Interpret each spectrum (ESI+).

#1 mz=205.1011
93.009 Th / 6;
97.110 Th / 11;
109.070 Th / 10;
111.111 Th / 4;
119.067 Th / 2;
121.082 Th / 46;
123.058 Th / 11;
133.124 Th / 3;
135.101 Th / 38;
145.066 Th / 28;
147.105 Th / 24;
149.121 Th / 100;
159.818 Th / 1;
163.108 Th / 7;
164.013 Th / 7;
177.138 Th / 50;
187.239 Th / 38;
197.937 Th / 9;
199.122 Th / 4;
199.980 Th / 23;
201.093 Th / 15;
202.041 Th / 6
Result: Ion formula probably C16H13+. Another ion of the same compound would help confirm this. Some main peaks are unassigned, so the spectrum may be mixed. Observed at 11.2 min.

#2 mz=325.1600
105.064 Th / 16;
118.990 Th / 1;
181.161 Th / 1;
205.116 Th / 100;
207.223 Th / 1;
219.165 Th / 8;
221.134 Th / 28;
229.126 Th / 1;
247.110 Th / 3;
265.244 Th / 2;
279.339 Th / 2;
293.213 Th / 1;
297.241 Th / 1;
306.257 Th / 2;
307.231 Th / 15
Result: Ion formula probably C24H21O+. This scan alone may not settle the call. Some main peaks are unassigned, so the spectrum may be mixed. Observed at 11.1 min.

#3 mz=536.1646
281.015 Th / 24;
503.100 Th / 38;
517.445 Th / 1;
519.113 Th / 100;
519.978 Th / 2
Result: Reads as siloxane background ion. This scan alone may not settle the call. Estimated probability 0.93. Observed at 10.1 min.

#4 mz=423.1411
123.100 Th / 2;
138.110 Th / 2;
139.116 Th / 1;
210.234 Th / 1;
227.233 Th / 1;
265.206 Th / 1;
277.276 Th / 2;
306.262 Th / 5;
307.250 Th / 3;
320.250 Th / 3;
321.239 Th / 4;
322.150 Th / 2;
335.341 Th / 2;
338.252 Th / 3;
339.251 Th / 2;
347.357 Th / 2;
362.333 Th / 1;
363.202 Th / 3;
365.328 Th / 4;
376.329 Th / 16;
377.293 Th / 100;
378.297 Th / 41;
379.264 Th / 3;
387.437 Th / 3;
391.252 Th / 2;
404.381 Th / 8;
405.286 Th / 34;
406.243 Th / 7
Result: Ion formula probably C22H24NaO7+. Another ion of the same compound would help confirm this. Some main peaks are unassigned, so the spectrum may be mixed. Observed at 9.4 min.

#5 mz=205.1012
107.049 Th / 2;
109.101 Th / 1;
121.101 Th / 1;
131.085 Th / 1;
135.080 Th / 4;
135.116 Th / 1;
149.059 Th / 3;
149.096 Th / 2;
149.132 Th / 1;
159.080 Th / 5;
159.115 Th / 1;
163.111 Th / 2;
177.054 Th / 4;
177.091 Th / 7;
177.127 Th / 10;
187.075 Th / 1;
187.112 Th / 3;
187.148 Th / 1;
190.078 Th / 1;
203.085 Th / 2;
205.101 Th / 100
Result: Ion formula probably C16H13+. Another ion of the same compound would help confirm this. Observed at 10.2 min.

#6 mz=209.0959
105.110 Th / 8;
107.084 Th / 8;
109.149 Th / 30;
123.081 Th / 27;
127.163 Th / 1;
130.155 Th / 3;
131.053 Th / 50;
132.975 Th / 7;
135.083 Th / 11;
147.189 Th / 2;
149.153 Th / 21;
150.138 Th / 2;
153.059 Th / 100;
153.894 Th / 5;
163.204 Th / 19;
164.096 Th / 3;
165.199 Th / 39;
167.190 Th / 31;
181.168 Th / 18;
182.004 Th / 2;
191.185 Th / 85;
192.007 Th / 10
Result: Ion formula C15H13O+; adduct and structure open. This scan alone may not settle the call. Some main peaks are unassigned, so the spectrum may be mixed. Observed at 10.0 min.

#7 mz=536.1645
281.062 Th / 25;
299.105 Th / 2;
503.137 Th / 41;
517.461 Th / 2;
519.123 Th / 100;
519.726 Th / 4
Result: Reads as siloxane background ion. This scan alone may not settle the call. Estimated probability 0.93. Observed at 11.1 min.

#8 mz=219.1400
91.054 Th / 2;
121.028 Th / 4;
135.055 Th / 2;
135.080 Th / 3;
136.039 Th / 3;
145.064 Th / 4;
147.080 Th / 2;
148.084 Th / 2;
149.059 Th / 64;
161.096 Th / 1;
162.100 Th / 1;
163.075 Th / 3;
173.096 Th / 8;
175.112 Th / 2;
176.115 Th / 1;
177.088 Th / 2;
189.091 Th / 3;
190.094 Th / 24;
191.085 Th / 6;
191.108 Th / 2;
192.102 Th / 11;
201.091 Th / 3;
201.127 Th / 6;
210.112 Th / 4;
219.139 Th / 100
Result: Peaks explained: 201.127 C14H17O+, 173.096 C12H13O+, 149.059 C9H9O2+, 145.064 C10H9O+. C14H19O2+; most likely C14H18O2 as [M+H]+. No structure assigned. Estimated probability 0.73. Observed at 8.2 min.

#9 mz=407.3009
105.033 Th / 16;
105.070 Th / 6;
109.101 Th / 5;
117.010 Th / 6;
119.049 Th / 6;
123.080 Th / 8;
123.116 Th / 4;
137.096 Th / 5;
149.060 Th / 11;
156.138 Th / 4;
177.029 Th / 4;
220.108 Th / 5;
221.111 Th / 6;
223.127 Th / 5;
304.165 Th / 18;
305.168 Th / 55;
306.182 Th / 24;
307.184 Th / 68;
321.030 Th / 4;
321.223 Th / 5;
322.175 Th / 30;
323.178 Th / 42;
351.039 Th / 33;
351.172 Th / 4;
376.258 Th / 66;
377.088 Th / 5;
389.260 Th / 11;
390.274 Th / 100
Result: Main product ions: 390.274 C22H36N3O3+, 376.258 C21H34N3O3+, 306.182 C16H24N3O3+, 149.060 C9H9O2+, 123.080 C8H11O+, 105.033 C7H5O+. Ion formula probably C22H39N4O3+. Observed at 10.2 min.

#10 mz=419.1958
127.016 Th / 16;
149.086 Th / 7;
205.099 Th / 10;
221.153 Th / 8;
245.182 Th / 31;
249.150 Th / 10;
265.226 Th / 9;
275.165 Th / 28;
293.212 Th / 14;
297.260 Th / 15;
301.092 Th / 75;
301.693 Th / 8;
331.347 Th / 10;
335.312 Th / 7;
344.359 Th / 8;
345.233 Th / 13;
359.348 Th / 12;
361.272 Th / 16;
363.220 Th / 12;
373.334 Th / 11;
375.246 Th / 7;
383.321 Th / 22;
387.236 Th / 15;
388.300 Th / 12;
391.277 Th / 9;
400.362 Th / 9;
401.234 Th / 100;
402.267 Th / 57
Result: Assigned ions: 275.165 C17H23O3+, 221.153 C14H21O2+. Ion formula probably C25H27N2O4+. Some main peaks are unassigned, so the spectrum may be mixed. Observed at 10.8 min.

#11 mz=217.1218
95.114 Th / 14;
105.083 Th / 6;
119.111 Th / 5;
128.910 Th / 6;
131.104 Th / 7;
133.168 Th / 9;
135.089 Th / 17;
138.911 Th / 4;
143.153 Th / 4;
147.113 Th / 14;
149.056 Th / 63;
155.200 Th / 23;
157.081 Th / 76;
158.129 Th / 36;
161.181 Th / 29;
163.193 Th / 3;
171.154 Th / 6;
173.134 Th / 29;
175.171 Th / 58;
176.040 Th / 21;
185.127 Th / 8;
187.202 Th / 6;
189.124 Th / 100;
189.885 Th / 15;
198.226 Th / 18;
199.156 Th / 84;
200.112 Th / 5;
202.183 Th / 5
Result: Ion formula probably C14H17O2+. Another ion of the same compound would help confirm this. Some main peaks are unassigned, so the spectrum may be mixed. Observed at 9.1 min.

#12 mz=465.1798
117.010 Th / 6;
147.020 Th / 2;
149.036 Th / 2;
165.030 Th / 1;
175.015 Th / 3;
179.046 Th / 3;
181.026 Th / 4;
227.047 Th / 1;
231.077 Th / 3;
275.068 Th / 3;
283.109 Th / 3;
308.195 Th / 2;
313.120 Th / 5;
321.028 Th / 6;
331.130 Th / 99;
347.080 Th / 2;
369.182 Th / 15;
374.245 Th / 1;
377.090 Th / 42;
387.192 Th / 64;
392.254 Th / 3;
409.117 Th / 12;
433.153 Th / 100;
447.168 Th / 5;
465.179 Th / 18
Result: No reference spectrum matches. Tentative formulas, best first: C20H35O8P2+ 0.57. If right, neutral C20H34O8P2, [M+H]+. Assuming C20H35O8P2+: fragment formulas: 433.153 C19H31O7P2+, 409.117 C16H27O8P2+, 377.090 C15H23O7P2+, 369.182 C19H30O5P+, 321.028 C11H15O7P2+, 313.120 C15H22O5P+. Neutral losses: CH4O to 433.153, C4H8 to 409.117. Observed at 11.2 min.

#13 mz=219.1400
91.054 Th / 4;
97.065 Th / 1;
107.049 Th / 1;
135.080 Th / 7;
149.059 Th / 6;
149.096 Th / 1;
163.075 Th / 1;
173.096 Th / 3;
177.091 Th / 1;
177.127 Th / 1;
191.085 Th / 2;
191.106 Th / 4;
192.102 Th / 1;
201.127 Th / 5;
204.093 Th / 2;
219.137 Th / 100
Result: Peaks explained: 201.127 C14H17O+, 191.106 C12H15O2+, 173.096 C12H13O+, 149.059 C9H9O2+, 135.080 C9H11O+, 91.054 C7H7+. C14H19O2+; most likely C14H18O2 as [M+H]+. No structure assigned. Estimated probability 0.78. Observed at 10.3 min.

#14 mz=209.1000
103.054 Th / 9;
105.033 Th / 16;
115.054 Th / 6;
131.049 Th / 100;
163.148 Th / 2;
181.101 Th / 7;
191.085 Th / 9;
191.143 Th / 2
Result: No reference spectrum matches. Tentative formulas, best first: C12H17OS+ 0.27. By mass alone: 103.054 C8H7+. Observed at 11.1 min.

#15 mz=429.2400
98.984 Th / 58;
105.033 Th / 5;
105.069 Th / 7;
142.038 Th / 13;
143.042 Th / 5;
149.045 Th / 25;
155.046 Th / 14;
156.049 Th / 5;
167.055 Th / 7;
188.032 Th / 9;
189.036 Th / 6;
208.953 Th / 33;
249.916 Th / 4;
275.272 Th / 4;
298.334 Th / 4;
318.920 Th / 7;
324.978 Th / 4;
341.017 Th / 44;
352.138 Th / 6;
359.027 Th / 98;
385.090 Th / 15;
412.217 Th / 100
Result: Reads as siloxane background ion. Estimated probability 0.95. Observed at 9.9 min.

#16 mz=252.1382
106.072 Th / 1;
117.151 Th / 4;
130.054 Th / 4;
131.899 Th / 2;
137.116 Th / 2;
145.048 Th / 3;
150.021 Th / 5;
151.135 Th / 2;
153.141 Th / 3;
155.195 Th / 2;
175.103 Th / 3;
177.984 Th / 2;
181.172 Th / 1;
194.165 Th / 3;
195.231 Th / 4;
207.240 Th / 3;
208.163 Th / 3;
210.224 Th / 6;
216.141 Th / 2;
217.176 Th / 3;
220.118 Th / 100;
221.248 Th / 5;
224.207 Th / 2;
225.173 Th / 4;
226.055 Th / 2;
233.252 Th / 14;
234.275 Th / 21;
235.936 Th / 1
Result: Ion formula C17H18NO+; adduct and structure open. This scan alone may not settle the call. Some main peaks are unassigned, so the spectrum may be mixed. Observed at 10.5 min.

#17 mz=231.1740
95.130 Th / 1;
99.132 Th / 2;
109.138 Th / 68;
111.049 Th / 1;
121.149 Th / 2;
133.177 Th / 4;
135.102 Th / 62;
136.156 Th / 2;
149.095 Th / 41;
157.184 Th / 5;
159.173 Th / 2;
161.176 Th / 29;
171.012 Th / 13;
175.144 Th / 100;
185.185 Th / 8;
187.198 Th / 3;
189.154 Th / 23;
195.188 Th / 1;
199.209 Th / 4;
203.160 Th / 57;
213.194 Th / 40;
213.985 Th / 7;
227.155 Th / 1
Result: Ion formula C16H23O+; adduct and structure open. This scan alone may not settle the call. Some main peaks are unassigned, so the spectrum may be mixed. Observed at 10.1 min.

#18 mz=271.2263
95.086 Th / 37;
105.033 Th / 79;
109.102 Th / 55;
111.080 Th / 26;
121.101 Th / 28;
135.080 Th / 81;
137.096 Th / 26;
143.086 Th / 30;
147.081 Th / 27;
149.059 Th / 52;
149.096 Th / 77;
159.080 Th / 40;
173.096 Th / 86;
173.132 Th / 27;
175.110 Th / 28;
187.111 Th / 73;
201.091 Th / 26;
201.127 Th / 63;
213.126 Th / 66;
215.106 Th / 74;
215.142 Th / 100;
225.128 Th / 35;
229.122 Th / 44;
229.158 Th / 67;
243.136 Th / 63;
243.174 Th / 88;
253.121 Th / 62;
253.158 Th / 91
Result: Ion formula probably C16H31O3+. This spectrum alone may not be enough to confirm it. Observed at 10.9 min.

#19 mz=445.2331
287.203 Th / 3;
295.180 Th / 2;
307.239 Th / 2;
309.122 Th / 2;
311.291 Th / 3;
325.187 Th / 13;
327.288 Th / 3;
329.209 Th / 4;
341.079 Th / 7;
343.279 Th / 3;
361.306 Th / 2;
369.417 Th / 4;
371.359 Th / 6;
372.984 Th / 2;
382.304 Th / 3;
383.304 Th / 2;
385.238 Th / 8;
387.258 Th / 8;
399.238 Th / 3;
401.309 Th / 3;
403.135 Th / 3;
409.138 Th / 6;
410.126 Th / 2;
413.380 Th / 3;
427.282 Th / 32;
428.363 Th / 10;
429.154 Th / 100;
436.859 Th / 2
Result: Reads as siloxane background ion. This scan alone may not settle the call. Estimated probability 0.93. Observed at 9.4 min.

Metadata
Sample origin: Homo sapiens
Acquired on: LTQ Orbitrap Velos
Extract: MPLEx chloroform/methanol, lipid phase
Treatment: mock infection
Time: 48 h
Material: primary human airway epithelial cells
Method: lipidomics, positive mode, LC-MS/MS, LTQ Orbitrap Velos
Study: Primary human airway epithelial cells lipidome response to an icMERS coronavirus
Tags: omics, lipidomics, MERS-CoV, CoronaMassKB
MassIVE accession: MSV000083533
